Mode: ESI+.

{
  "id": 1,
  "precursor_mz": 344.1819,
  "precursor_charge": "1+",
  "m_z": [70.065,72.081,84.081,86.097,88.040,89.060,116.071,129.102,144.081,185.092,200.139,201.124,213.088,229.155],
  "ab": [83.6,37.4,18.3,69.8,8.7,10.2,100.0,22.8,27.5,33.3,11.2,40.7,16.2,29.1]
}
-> [M+H]+ of C15H25N3O6; a weak lead is Asp-Leu-Pro, CC(C)CC(NC(=O)C(N)CC(=O)O)C(=O)N1CCCC1C(=O)O or something close to it. Likely class: Carboxylic acids and derivatives. (p = 0.51). It comes off at 1.2 min.
Annotated peaks: 70.065 C4H8N+ | 72.081 C4H10N+ | 84.081 C5H10N+ | 86.097 C5H12N+ | 88.040 C3H6NO2+ | 89.060 C4H9O2+ | 116.071 C5H10NO2+ | 129.102 C6H13N2O+ | 144.081 C10H10N+ | 185.092 C8H13N2O3+ | 200.139 C9H18N3O2+ | 201.124 C9H17N2O3+ | 213.088 C9H13N2O4+ | 229.155 C11H21N2O3+
Possible structures for C15H25N3O6 [M+H]+ (probability): Asp-Ile-Pro, CCC(C)C(NC(=O)C(N)CC(=O)O)C(=O)N1CCCC1C(=O)O: 6% | Asp-Leu-Pro, CC(C)CC(NC(=O)C(N)CC(=O)O)C(=O)N1CCCC1C(=O)O: 4% | something else: 90%

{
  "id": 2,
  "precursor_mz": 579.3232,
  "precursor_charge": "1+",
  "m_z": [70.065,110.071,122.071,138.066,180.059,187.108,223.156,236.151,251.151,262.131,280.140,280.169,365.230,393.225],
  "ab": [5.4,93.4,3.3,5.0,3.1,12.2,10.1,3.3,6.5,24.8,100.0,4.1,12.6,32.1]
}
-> Low-mass fragments fit 138.066 C6H8N3O+, 110.071 C5H8N3+, 70.065 C4H8N+. Often a marker: 110.071 (histidine immonium); isomers are possible. It comes off at 1.3 min.

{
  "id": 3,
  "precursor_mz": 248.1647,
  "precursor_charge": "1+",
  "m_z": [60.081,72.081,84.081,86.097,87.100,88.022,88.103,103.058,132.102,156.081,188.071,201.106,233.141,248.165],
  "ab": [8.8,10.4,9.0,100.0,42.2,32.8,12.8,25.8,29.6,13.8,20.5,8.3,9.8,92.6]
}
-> Ion formula probably C15H22NO2+. It comes off at 1.4 min.

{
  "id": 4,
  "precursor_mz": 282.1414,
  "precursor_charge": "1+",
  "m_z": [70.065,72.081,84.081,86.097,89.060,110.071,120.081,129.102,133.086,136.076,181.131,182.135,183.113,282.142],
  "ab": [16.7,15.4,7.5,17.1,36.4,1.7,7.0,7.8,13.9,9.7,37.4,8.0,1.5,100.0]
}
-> Low-mass fragments fit 133.086 C6H13O3+, 89.060 C4H9O2+, 86.097 C5H12N+, 84.081 C5H10N+, 72.081 C4H10N+, 70.065 C4H8N+. Often a marker: 133.086 (polyethylene glycol unit), 89.060 (polyethylene glycol unit), 86.097 (leucine or isoleucine immonium); isomers are possible. Candidate ion formulas, none certain: C11H21N3NaO4+ 0.10. It comes off at 1.4 min.

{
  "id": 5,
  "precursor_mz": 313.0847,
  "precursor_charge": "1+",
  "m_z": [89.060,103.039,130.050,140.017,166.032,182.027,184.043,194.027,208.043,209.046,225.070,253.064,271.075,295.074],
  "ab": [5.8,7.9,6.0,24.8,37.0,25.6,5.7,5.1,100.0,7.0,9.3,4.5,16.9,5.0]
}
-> [M+H]+ of C13H16N2O5S, probably Acetaminophen mercapturate, CC(=O)Nc1ccc(O)c(SCC(NC(C)=O)C(=O)O)c1. (p = 0.75). It comes off at 1.4 min.
Annotated peaks: 89.060 C4H9O2+ | 103.039 C4H7O3+ | 130.050 C5H8NO3+ from *CC(NC(C)=O)C(=O)O | 140.017 C6H6NOS+ | 166.032 C8H8NOS+ | 182.027 C8H8NO2S+ from *Sc1cc(NC(C)=O)ccc1O | 184.043 C8H10NO2S+ from *Sc1cc(NC(C)=O)ccc1O | 194.027 C9H8NO2S+ | 208.043 C10H10NO2S+ | 225.070 C10H13N2O2S+ loss of C3H4O3 | 253.064 C11H13N2O3S+ loss of C2H4O2 | 271.075 C11H15N2O4S+ loss of C2H2O | 295.074 C13H15N2O4S+ loss of H2O
Possible structures for C13H16N2O5S [M+H]+ (probability): Acetaminophen mercapturate, CC(=O)Nc1ccc(O)c(SCC(NC(C)=O)C(=O)O)c1: 75% | something else: 25%

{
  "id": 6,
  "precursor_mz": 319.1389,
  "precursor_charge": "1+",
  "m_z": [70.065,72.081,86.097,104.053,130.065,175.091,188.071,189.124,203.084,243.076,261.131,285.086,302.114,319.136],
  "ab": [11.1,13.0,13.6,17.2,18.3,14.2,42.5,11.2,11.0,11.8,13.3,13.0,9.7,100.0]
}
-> Losses from the precursor: NH3 to 302.114. Low-mass fragments fit 130.065 C9H8N+, 86.097 C5H12N+, 72.081 C4H10N+, 70.065 C4H8N+. Often a marker: 130.065 (indole methylene), 86.097 (leucine or isoleucine immonium), 70.065 (proline immonium); isomers are possible. It comes off at 1.4 min.

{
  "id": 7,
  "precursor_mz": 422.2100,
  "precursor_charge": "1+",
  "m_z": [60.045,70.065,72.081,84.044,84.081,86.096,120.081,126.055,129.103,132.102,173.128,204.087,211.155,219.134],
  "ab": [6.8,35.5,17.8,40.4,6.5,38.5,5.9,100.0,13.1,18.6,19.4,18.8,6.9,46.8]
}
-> Low-mass fragments fit 173.128 C8H17N2O2+, 132.102 C6H14NO2+, 129.103 C6H13N2O+, 126.055 C6H8NO2+, 120.081 C8H10N+, 86.096 C5H12N+, 84.081 C5H10N+, 84.044 C4H6NO+, 72.081 C4H10N+, 70.065 C4H8N+, 60.045 C2H6NO+. Often a marker: 86.096 (leucine or isoleucine immonium), 84.044 (glutamate or glutamine fragment), 70.065 (proline immonium); isomers are possible. It comes off at 1.4 min.

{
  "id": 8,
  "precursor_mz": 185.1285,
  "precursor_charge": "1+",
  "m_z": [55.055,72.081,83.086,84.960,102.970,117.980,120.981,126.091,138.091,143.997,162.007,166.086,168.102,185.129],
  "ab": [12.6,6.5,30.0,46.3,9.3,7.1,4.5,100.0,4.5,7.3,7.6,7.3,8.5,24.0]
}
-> Likely formula C9H16N2O2 ([M+H]+, ion C9H17N2O2+). This scan alone may not settle the call. (p = 0.71). It comes off at 1.5 min.
Annotated peaks: 55.055 C4H7+ | 72.081 C4H10N+ | 83.086 C6H11+ | 126.091 C7H12NO+ loss of C2H5NO | 138.091 C8H12NO+ loss of CH5NO | 168.102 C9H14NO2+ loss of NH3 | 185.129 C9H17N2O2+ (precursor)

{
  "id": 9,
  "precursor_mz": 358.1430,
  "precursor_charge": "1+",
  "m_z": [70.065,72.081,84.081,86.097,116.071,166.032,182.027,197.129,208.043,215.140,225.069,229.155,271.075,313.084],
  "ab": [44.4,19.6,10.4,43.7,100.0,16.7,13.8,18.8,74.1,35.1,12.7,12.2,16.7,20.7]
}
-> Losses from the precursor: C2H7N to 313.084. Low-mass fragments fit 116.071 C5H10NO2+, 86.097 C5H12N+, 84.081 C5H10N+, 72.081 C4H10N+, 70.065 C4H8N+. Often a marker: 86.097 (leucine or isoleucine immonium), 70.065 (proline immonium); isomers are possible. Candidate ion formulas, none certain: C15H24N3O5S+ 0.49. It comes off at 1.5 min.

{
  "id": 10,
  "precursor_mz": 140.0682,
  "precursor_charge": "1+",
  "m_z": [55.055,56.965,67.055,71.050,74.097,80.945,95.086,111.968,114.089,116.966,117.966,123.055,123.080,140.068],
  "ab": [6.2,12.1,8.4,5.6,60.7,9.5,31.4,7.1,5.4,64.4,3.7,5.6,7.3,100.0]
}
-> Ion formula probably C5H11NNaO2+. This spectrum alone may not be enough to confirm it. Much of the strong signal is not assigned to this ion. It comes off at 1.5 min.

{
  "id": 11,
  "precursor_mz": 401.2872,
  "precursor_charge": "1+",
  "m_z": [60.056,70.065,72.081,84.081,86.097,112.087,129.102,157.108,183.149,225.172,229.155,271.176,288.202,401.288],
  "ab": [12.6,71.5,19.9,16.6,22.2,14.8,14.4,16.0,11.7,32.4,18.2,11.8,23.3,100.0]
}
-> [M+H]+ of C18H36N6O4; a weak lead is Arg-Ile-Ile, CCC(C)C(NC(=O)C(NC(=O)C(N)CCCN=C(N)N)C(C)CC)C(=O)O or something close to it. Likely class: Polypeptides. (p = 0.52). It comes off at 1.5 min.
Annotated peaks: 70.065 C4H8N+ | 72.081 C4H10N+ | 84.081 C5H10N+ | 86.097 C5H12N+ | 112.087 C5H10N3+ | 129.102 C6H13N2O+ | 157.108 C6H13N4O+ | 183.149 C10H19N2O+ | 225.172 C11H21N4O+ | 229.155 C11H21N2O3+ | 271.176 C12H23N4O3+ | 288.202 C12H26N5O3+ | 401.288 C18H37N6O4+ (precursor)
Possible structures for C18H36N6O4 [M+H]+ (probability): Arg-Ile-Ile, CCC(C)C(NC(=O)C(NC(=O)C(N)CCCN=C(N)N)C(C)CC)C(=O)O: 5% | Arg-Leu-Leu, CC(C)CC(NC(=O)C(CC(C)C)NC(=O)C(N)CCCN=C(N)N)C(=O)O: 5% | Arg-Leu-Ile, CCC(C)C(NC(=O)C(CC(C)C)NC(=O)C(N)CCCN=C(N)N)C(=O)O: 4% | something else: 86%

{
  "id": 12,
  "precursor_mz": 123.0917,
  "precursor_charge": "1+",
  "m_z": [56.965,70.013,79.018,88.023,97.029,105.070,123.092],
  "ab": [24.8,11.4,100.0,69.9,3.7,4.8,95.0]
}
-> Ion formula probably C7H11N2+. This spectrum alone may not be enough to confirm it. Much of the strong signal is not assigned to this ion. It comes off at 1.5 min.

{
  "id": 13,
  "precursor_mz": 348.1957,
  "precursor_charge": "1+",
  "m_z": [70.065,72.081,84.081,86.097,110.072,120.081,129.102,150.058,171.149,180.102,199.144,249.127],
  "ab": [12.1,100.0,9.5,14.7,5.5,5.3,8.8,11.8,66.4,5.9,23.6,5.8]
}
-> [M+H]+ of C15H29N3O4S; a weak lead is Val-Val-Met, CSCCC(NC(=O)C(NC(=O)C(N)C(C)C)C(C)C)C(=O)O or something close to it. (p = 0.55). It comes off at 1.5 min.
Annotated peaks: 70.065 C4H8N+ | 72.081 C4H10N+ | 84.081 C5H10N+ | 86.097 C5H12N+ | 110.072 C5H8N3+ | 120.081 C8H10N+ | 129.102 C6H13N2O+ | 150.058 C5H12NO2S+ | 171.149 C9H19N2O+ | 180.102 C10H14NO2+ | 199.144 C10H19N2O2+ | 249.127 C10H21N2O3S+ loss of C5H9NO
Possible structures for C15H29N3O4S [M+H]+ (probability): Val-Val-Met, CSCCC(NC(=O)C(NC(=O)C(N)C(C)C)C(C)C)C(=O)O: 55% | something else: 45%

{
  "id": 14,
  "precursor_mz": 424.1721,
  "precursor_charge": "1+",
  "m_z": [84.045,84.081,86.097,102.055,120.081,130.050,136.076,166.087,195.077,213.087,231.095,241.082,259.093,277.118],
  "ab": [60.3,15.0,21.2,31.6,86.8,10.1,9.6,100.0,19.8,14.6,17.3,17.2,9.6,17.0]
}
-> [M+H]+ of C19H25N3O8; a weak lead is Glu-Glu-Phe, NC(CCC(=O)O)C(=O)NC(CCC(=O)O)C(=O)NC(Cc1ccccc1)C(=O)O or something close to it. (p = 0.67). It comes off at 1.5 min.
Annotated peaks: 84.045 C4H6NO+ | 84.081 C5H10N+ | 86.097 C5H12N+ | 102.055 C4H8NO2+ | 120.081 C8H10N+ | 130.050 C5H8NO3+ | 136.076 C8H10NO+ | 166.087 C9H12NO2+ | 195.077 C9H11N2O3+ | 213.087 C9H13N2O4+ | 241.082 C10H13N2O5+ | 259.093 C10H15N2O6+ | 277.118 C14H17N2O4+
Possible structures for C19H25N3O8 [M+H]+ (probability): Glu-Glu-Phe, NC(CCC(=O)O)C(=O)NC(CCC(=O)O)C(=O)NC(Cc1ccccc1)C(=O)O: 67% | something else: 33%

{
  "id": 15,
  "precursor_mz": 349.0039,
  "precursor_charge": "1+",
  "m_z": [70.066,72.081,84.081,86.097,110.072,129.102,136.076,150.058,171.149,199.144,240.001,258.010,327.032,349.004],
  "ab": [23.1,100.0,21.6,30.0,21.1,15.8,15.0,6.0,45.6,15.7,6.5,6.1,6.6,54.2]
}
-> Ion formula C11H10N4NaO4S2+; adduct and structure open. Another ion of the same compound would help confirm this. It comes off at 1.6 min.

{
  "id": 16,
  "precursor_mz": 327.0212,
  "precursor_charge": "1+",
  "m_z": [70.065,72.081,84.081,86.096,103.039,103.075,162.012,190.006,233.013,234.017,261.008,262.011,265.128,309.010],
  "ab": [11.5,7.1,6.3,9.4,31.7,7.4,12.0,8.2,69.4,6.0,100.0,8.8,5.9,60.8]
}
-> [M+H]+ of C11H10N4O4S2; best candidate, uncertain: Hirudonucleodisulfide b, CSc1c(C(O)CO)sc2nc3[nH]c(=O)[nH]c(=O)c3nc12. Likely class: Pteridines and derivatives. (p = 0.66). It comes off at 1.6 min.
Annotated peaks: 103.039 C4H7O3+ | 162.012 C7H4N3S+ | 233.013 C9H5N4O2S+ loss of C2H6O2S | 309.010 C11H9N4O3S2+ loss of H2O
Possible structures for C11H10N4O4S2 [M+H]+ (probability): Hirudonucleodisulfide b, CSc1c(C(O)CO)sc2nc3[nH]c(=O)[nH]c(=O)c3nc12: 66% | something else: 34%

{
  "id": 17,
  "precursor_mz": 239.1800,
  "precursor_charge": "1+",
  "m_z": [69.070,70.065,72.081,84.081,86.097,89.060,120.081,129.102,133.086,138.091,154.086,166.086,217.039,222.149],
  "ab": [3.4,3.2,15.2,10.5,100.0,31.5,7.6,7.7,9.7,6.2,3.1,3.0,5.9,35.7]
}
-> No confident match or formula. It comes off at 1.6 min.

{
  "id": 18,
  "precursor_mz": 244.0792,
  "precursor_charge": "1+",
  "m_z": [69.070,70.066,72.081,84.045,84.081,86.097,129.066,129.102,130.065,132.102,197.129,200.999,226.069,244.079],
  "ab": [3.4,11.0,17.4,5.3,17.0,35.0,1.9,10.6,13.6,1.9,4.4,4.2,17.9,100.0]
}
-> Ion formula probably C8H15NNaO6+. This spectrum alone may not be enough to confirm it. (p = 0.66). It comes off at 1.6 min.
Annotated peaks: 69.070 C5H9+ | 70.066 C4H8N+ | 72.081 C4H10N+ | 84.045 C4H6NO+ | 84.081 C5H10N+ | 86.097 C5H12N+ | 132.102 C6H14NO2+ | 226.069 C8H13NNaO5+ loss of H2O | 244.079 C8H15NNaO6+ (precursor)
Possible structures for C8H15NO6 [M+Na]+ (probability): CN(C=O)C1C(O)OC(CO)C(O)C1O: 15% | N-acetylglucosamine, CC(=O)NC1C(O)OC(CO)C(O)C1O: 5% | N-Acetyl-D-Mannosamine, CC(=O)NC(C=O)C(O)C(O)C(O)CO: 3% | something else: 77%

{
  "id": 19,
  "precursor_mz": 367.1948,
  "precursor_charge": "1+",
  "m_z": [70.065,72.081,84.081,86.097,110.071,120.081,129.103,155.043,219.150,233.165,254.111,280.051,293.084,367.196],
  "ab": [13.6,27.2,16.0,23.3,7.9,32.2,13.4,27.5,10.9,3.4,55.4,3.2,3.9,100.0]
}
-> Likely formula C15H28N4O5 ([M+Na]+, ion C15H28N4NaO5+). (p = 0.76). It comes off at 1.7 min.
Annotated peaks: 70.065 C4H8N+ | 72.081 C4H10N+ | 84.081 C5H10N+ | 86.097 C5H12N+ | 110.071 C5H8N3+ | 120.081 C8H10N+ | 129.103 C6H13N2O+ | 155.043 C4H8N2NaO3+ | 219.150 C13H19N2O+ | 233.165 C14H21N2O+ | 254.111 C9H17N3NaO4+ | 367.196 C15H28N4NaO5+ (precursor)

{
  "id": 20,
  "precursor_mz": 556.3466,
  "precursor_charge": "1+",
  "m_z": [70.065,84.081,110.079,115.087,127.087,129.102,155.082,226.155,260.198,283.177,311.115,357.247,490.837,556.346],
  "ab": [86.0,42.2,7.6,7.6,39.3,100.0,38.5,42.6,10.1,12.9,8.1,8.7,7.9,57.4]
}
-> Low-mass fragments fit 155.082 C7H11N2O2+, 129.102 C6H13N2O+, 127.087 C6H11N2O+, 115.087 C5H11N2O+, 84.081 C5H10N+, 70.065 C4H8N+. Often a marker: 84.081 (lysine or pipecolate immonium), 70.065 (proline immonium); isomers are possible. It comes off at 1.7 min.

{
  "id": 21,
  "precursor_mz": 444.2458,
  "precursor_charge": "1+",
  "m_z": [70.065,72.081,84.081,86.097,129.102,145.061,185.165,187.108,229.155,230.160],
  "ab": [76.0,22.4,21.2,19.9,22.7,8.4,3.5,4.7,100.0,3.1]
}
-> Ion formula probably C18H38NO11+. This scan alone may not settle the call. (p = 0.69). It comes off at 1.7 min.

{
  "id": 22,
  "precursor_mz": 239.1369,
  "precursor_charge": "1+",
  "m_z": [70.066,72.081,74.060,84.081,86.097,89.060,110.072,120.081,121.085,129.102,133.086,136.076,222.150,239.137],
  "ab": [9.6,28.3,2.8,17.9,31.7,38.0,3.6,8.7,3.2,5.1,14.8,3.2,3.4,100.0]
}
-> Likely formula C10H20N2O3 ([M+Na]+, ion C10H20N2NaO3+). Likely class: Carboxylic acids and derivatives. Another ion of the same compound would help confirm this. (p = 0.88). It comes off at 1.7 min.
Annotated peaks: 70.066 C4H8N+ | 72.081 C4H10N+ | 74.060 C3H8NO+ | 84.081 C5H10N+ | 86.097 C5H12N+ | 89.060 C4H9O2+ | 120.081 C8H10N+ | 129.102 C6H13N2O+ | 133.086 C6H13O3+ | 136.076 C8H10NO+ | 239.137 C10H20N2NaO3+ (precursor)

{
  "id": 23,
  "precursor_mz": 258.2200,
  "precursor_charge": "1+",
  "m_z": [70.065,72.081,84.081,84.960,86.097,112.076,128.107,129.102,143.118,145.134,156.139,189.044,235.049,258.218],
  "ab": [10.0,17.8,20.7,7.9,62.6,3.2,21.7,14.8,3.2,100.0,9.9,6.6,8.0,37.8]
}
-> Low-mass fragments fit 156.139 C9H18NO+, 86.097 C5H12N+, 84.081 C5H10N+, 72.081 C4H10N+, 70.065 C4H8N+. Often a marker: 86.097 (leucine or isoleucine immonium), 84.081 (lysine or pipecolate immonium); isomers are possible. It comes off at 1.7 min.

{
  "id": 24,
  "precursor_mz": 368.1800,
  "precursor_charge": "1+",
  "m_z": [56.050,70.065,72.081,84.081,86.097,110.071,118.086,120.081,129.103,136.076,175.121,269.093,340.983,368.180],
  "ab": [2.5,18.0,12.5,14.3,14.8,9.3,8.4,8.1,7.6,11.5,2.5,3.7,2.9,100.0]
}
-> Likely formula C17H25N3O6 ([M+H]+, ion C17H26N3O6+). (p = 0.74). It comes off at 1.7 min.
Annotated peaks: 56.050 C3H6N+ | 70.065 C4H8N+ | 72.081 C4H10N+ | 84.081 C5H10N+ | 86.097 C5H12N+ | 110.071 C5H8N3+ | 118.086 C5H12NO2+ | 120.081 C8H10N+ | 129.103 C6H13N2O+ | 136.076 C8H10NO+ | 269.093 C15H13N2O3+ loss of C2H13NO3 | 368.180 C17H26N3O6+ (precursor)

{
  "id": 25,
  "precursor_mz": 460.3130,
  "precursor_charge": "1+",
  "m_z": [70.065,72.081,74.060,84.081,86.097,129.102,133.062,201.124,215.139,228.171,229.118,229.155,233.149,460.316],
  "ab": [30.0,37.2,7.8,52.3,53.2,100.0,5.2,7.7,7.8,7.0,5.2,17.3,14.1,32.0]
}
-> Likely formula C21H41N5O6 ([M+H]+, ion C21H42N5O6+). (p = 0.88). It comes off at 1.8 min.
Annotated peaks: 70.065 C4H8N+ | 72.081 C4H10N+ | 74.060 C3H8NO+ | 84.081 C5H10N+ | 86.097 C5H12N+ | 129.102 C6H13N2O+ | 133.062 C4H9N2O3+ | 201.124 C9H17N2O3+ | 215.139 C10H19N2O3+ | 228.171 C11H22N3O2+ | 229.118 C10H17N2O4+ | 229.155 C11H21N2O3+ | 233.149 C10H21N2O4+ | 460.316 C21H42N5O6+ (precursor)
Possible structures for C21H41N5O6 [M+H]+ (probability): CC(C)CC(NC(=O)C(NC(=O)C(N)CCCCN)C(C)C)C(=O)NC(C(=O)O)C(C)O (in silico): 8% | CCC(C)C(NC(=O)C(NC(=O)C(N)CCCCN)C(C)C)C(=O)NC(C(=O)O)C(C)O (in silico): 3% | something else: 89%

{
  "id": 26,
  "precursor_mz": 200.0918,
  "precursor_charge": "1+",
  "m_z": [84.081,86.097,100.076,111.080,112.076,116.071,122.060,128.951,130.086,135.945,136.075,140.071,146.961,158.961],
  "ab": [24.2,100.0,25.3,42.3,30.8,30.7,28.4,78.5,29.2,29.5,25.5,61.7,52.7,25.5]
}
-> Likely formula C9H13NO4 ([M+H]+, ion C9H14NO4+). This scan alone may not settle the call. (p = 0.77). It comes off at 1.8 min.
Annotated peaks: 84.081 C5H10N+ | 86.097 C5H12N+ | 100.076 C5H10NO+ | 111.080 C7H11O+ loss of C2H3NO3 | 112.076 C6H10NO+ loss of C3H4O3 | 116.071 C5H10NO2+ loss of C4H4O2 | 122.060 C7H8NO+ loss of C2H6O3 | 130.086 C6H12NO2+ loss of C3H2O2 | 136.075 C8H10NO+ loss of CH2O2 + H2O | 140.071 C7H10NO2+ loss of C2H4O2
Possible structures for C9H13NO4 [M+H]+ (probability): 2-(4-acetyl-5-methyl-2-oxopyrrolidin-3-yl)acetic acid, CC(=O)C1C(C)NC(=O)C1CC(=O)O: 8% | 1-(2-oxobutanoyl)pyrrolidine-2-carboxylic acid, CCC(=O)C(=O)N1CCCC1C(=O)O: 8% | something else: 84%

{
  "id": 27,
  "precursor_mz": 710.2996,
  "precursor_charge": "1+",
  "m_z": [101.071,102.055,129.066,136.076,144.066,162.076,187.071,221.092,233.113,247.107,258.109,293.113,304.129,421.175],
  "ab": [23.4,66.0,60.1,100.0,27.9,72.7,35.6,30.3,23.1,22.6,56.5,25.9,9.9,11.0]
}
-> Low-mass fragments fit 162.076 C6H12NO4+, 144.066 C6H10NO3+, 136.076 C8H10NO+, 129.066 C5H9N2O2+, 102.055 C4H8NO2+, 101.071 C4H9N2O+. Often a marker: 136.076 (tyrosine immonium); isomers are possible. It comes off at 1.9 min.

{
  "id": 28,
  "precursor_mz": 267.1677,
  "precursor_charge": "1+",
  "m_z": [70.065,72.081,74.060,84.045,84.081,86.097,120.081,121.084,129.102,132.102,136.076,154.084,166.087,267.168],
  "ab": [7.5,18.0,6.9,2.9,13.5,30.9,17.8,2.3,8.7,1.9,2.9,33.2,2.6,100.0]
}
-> [M+Na]+ of C12H24N2O3; a weak lead is Leucylleucine, CC(C)CC(N)C(=O)NC(CC(C)C)C(=O)O or something close to it. Likely class: Carboxylic acids and derivatives. (p = 0.59). It comes off at 1.9 min.
Annotated peaks: 70.065 C4H8N+ | 72.081 C4H10N+ | 74.060 C3H8NO+ | 84.045 C4H6NO+ | 84.081 C5H10N+ | 86.097 C5H12N+ | 120.081 C8H10N+ | 129.102 C6H13N2O+ | 132.102 C6H14NO2+ | 136.076 C8H10NO+ | 154.084 C6H13NNaO2+ | 166.087 C9H12NO2+ | 267.168 C12H24N2NaO3+ (precursor)
Possible structures for C12H24N2O3 [M+Na]+ (probability): Isoleucylisoleucine, CCC(C)C(N)C(=O)NC(C(=O)O)C(C)CC: 6% | H-Ile-Leu-OH, CCC(C)C(N)C(=O)NC(CC(C)C)C(=O)O: 4% | Leucylleucine, CC(C)CC(N)C(=O)NC(CC(C)C)C(=O)O: 4% | something else: 86%

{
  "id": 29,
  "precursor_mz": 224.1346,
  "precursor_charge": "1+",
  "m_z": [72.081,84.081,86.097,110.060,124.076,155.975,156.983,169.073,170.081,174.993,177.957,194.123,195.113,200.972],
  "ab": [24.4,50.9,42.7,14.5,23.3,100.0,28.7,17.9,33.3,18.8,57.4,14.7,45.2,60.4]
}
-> Losses from the precursor: CH2O to 194.123. It comes off at 1.9 min.

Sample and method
Organism or sample type: Homo sapiens
Mass spectrometer: Q Exactive
Preparation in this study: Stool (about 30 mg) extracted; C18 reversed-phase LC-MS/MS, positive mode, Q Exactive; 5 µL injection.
Study design: Human stool samples from people with inflammatory bowel disease were analysed by untargeted LC-MS/MS in positive mode. The set includes solvent blanks, washes, standard mixes and a QC.
Material: feces
Clinical group: inflammatory bowel disease
Method: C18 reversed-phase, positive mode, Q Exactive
Dataset: SEED - Hyperbaric
Tags: stool
MassIVE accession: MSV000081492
